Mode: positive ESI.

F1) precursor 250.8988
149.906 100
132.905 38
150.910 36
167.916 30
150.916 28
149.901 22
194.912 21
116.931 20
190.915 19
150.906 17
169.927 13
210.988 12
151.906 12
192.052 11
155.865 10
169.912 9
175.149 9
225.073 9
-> Likely inorganic or metal-containing ion. A better scan would help confirm this. (p = 0.78) The spectrum may be mixed. tR 6.8 min. Energy setting: 15.

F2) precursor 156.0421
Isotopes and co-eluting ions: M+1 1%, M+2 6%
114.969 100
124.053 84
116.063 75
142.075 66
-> Ion formula probably C3H11NO4P+. Much of the strong signal is not assigned to this ion. tR 6.6 min. Energy setting: 15.

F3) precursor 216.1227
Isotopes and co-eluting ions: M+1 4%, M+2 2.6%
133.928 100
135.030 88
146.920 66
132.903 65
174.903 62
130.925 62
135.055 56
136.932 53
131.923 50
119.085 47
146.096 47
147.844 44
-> Ion formula probably C10H18NO4+. May be an in-source fragment. Much of the strong signal is not assigned to this ion. tR 5.5 min. Energy setting: 15.

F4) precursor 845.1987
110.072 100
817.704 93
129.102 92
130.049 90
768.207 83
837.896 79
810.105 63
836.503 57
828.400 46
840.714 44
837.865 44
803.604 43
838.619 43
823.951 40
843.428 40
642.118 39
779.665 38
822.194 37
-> Mass differences fit C8H13NO5 to 642.118. The spectrum may be mixed. tR 9.8 min. Energy setting: 15.

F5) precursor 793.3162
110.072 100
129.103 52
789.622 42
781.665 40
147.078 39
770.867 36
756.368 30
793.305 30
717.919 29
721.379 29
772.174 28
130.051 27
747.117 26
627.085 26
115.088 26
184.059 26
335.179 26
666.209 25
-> Unknown. The spectrum may be mixed. tR 9.8 min. Energy setting: 15.

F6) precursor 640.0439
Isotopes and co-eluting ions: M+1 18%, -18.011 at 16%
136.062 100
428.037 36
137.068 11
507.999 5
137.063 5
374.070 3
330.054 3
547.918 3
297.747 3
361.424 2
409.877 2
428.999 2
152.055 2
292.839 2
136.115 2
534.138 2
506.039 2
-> Tentatively Nc1ncnc2c1ncn2C1OC(COP(=O)(O)OP(=O)(O)OCC(O)C(O)C(O)C=O)C(O)C1OP(=O)(O)O or a related isomer (C15H24N5O17P3, [M+H]+). (p = 0.52). tR 0.7 min. Energy setting: 15.
Ranked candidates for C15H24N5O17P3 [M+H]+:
  Nc1ncnc2c1ncn2C1OC(COP(=O)(O)OP(=O)(O)OCC(O)C(O)C(O)C=O)C(O)C1OP(=O)(O)O: 13%
  Nc1ncnc2c1ncn2C1OC(COP(=O)(O)OP(=O)(O)OCC2OC(O)C(O)C2O)C(O)C1OP(=O)(O)O: 5%
  ADP-ribose 2'-phosphate, Nc1ncnc2c1ncn2C1OC(COP(=O)(O)OP(=O)(O)OC2OC(CO)C(O)C2O)C(O)C1OP(=O)(O)O: 3%
  something else: 79%

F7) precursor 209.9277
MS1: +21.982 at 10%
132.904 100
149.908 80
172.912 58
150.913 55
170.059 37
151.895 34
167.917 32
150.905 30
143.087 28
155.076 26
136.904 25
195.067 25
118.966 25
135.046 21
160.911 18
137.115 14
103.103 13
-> Mass differences fit C2H2O to 167.917, C2H4O2 to 149.908. tR 1.2 min. Energy setting: 15.

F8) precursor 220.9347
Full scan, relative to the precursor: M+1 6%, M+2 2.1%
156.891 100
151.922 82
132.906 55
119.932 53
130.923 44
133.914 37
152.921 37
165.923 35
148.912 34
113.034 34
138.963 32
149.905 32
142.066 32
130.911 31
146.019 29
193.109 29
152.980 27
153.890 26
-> Unassigned. tR 2.0 min. Energy setting: 15.

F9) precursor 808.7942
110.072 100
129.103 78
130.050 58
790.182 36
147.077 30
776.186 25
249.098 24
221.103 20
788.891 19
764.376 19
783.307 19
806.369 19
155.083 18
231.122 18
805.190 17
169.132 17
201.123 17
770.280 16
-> Not annotated. The spectrum may be mixed. tR 9.7 min. Energy setting: 15.

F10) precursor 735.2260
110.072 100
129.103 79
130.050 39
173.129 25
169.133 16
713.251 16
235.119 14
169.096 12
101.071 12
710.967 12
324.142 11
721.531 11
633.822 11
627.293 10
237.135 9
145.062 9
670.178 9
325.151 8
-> Unknown. The spectrum may be mixed. tR 9.8 min. Energy setting: 15.

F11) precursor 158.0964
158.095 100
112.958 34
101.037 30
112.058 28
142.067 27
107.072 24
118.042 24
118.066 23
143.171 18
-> Ion formula probably C11H12N+. May be an in-source fragment. Much of the strong signal is not assigned to this ion. The spectrum may be mixed. tR 5.3 min. Energy setting: 15.

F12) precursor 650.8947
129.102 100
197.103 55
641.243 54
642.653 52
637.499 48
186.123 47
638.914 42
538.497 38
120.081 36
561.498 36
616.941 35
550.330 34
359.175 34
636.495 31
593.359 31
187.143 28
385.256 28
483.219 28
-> Unknown. The spectrum may be mixed. tR 10.1 min. Energy setting: 15.

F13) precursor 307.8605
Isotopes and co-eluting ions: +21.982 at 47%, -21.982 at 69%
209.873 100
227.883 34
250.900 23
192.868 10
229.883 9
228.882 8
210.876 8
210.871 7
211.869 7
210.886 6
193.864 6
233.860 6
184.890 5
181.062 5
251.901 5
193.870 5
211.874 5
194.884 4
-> Likely inorganic or metal-containing ion. (p = 0.80). tR 2.9 min. Energy setting: 15.

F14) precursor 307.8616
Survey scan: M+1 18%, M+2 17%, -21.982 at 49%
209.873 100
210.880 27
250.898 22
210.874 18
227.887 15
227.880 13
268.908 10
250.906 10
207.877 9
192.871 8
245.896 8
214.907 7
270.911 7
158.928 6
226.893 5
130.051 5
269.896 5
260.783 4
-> Likely inorganic or metal-containing ion. (p = 0.80). tR 8.3 min. Energy setting: 15.

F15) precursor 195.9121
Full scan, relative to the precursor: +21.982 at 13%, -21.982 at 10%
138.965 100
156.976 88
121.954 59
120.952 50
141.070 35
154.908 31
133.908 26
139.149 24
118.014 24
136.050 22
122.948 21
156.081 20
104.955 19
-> No annotation. tR 3.2 min. Energy setting: 15.

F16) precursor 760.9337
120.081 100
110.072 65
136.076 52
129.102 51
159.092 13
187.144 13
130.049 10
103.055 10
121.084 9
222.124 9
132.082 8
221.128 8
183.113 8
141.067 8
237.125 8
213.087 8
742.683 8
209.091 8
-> Unassigned. The spectrum may be mixed. tR 10.4 min. Energy setting: 15.

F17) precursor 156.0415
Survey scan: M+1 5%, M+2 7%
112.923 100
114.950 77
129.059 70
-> Ion formula probably C5H11KNO2+. This ion alone may not settle the call. Much of the strong signal is not assigned to this ion. tR 2.6 min. Energy setting: 15.

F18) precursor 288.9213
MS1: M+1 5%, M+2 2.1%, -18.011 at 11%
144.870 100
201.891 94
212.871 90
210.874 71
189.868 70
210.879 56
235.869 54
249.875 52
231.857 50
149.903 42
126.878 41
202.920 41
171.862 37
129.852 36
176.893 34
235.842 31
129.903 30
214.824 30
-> Mass differences fit C6H6 to 210.874, C3H2O3 to 202.920. tR 4.1 min. Energy setting: 15.

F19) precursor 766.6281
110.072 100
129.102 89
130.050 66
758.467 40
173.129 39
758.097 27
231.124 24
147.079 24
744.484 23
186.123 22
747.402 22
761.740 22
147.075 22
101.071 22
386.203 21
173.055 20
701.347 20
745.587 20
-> No annotation. The spectrum may be mixed. tR 9.9 min. Energy setting: 15.

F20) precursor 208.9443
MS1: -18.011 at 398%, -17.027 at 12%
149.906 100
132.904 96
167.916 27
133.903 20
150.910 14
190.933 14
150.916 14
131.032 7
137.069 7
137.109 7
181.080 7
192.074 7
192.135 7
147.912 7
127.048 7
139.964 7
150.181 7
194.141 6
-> Likely inorganic or metal-containing ion. (p = 0.80). tR 7.3 min. Energy setting: 15.

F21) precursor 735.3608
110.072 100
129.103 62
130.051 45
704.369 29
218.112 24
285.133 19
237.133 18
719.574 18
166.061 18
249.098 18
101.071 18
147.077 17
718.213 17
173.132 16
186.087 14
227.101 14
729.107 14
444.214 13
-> Unknown. The spectrum may be mixed. tR 9.8 min. Energy setting: 15.

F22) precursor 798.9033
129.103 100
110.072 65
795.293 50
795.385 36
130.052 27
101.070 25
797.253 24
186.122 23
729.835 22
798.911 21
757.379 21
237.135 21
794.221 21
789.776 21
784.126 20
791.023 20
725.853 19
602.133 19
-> Unassigned. The spectrum may be mixed. tR 10.0 min. Energy setting: 15.

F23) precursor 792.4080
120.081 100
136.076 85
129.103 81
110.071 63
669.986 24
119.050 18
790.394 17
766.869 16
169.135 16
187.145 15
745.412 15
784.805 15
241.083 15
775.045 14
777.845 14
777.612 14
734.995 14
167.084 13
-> Not annotated. The spectrum may be mixed. tR 10.4 min. Energy setting: 15.

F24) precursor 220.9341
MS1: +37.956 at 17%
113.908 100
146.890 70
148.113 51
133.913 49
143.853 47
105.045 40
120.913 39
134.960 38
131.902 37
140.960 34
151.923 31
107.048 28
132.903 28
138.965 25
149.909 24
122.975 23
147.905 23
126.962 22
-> Not annotated. tR 7.6 min. Energy setting: 15.

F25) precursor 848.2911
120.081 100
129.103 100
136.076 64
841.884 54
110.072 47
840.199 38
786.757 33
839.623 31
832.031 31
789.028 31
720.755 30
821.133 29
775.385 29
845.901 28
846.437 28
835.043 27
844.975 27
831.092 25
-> Unknown. The spectrum may be mixed. tR 10.4 min. Energy setting: 15.

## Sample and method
Instrument: Waters SYNAPT G2-S
